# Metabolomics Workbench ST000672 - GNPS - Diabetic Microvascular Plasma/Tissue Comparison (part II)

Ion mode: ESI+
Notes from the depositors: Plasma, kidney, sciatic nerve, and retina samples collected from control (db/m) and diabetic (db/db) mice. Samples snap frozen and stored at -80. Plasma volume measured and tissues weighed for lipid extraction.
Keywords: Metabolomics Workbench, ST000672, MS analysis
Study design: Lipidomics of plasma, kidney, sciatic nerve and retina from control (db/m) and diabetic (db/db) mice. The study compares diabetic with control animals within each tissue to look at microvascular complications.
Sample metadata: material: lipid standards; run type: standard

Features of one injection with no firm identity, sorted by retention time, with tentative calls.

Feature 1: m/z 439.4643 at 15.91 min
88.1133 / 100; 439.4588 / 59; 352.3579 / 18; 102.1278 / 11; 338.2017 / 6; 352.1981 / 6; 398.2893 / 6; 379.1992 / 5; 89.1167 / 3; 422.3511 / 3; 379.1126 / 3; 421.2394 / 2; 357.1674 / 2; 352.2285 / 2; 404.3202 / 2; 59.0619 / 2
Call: Candidate ion formulas, none certain: C28H59N2O+ (44% of fragment height). Fragments with one fitting formula: 102.1278 C6H16N+, 88.1133 C5H14N+.

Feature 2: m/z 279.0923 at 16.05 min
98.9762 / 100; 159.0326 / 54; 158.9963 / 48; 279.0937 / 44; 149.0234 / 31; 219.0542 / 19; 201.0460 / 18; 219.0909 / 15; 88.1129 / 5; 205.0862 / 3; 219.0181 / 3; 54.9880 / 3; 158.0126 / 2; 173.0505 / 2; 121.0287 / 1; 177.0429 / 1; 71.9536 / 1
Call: Likely metal adduct ion. (p = 0.56)

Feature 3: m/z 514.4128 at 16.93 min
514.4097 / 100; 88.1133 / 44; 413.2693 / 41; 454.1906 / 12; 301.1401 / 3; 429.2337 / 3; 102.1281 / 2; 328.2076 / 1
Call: Fragments with one fitting formula: 102.1281 C6H16N+, 88.1133 C5H14N+.

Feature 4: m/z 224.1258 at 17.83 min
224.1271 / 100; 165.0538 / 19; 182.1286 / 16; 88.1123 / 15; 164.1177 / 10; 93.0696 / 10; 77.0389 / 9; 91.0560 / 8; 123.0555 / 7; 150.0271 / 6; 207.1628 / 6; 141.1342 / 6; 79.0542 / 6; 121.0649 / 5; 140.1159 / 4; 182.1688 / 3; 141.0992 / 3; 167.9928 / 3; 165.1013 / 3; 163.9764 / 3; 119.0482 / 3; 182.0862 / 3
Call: Ion formula probably C12H18NO3+.

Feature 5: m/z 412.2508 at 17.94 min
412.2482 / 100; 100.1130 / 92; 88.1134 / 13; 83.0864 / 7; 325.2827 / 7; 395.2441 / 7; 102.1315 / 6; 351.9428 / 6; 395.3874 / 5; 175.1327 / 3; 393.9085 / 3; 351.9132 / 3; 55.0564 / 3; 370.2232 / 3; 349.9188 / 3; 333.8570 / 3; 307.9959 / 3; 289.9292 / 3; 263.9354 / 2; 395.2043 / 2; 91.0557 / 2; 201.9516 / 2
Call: Candidate ion formulas, none certain: C22H38NO4S+ (37% of fragment height); C25H34NO4+ (42% of fragment height). Fragments with one fitting formula: 100.1130 C6H14N+, 88.1134 C5H14N+, 83.0864 C6H11+.

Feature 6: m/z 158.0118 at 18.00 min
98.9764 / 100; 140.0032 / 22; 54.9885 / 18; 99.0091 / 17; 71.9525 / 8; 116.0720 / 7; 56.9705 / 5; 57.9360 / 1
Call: Likely inorganic or metal-containing ion. (p = 0.80)

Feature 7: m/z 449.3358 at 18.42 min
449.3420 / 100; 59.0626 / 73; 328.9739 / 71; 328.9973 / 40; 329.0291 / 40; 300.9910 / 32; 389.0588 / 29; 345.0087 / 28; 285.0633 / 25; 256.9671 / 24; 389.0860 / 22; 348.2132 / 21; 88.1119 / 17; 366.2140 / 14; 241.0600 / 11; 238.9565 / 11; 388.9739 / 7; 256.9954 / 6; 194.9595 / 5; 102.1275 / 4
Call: Fragments with one fitting formula: 102.1275 C6H16N+, 88.1119 C5H14N+.

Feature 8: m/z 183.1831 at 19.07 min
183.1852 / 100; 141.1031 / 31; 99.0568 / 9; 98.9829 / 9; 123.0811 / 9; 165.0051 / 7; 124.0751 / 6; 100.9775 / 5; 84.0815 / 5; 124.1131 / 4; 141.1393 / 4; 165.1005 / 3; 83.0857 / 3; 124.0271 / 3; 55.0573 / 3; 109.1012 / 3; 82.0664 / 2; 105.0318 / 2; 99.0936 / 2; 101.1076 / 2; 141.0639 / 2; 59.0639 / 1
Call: Unassigned.
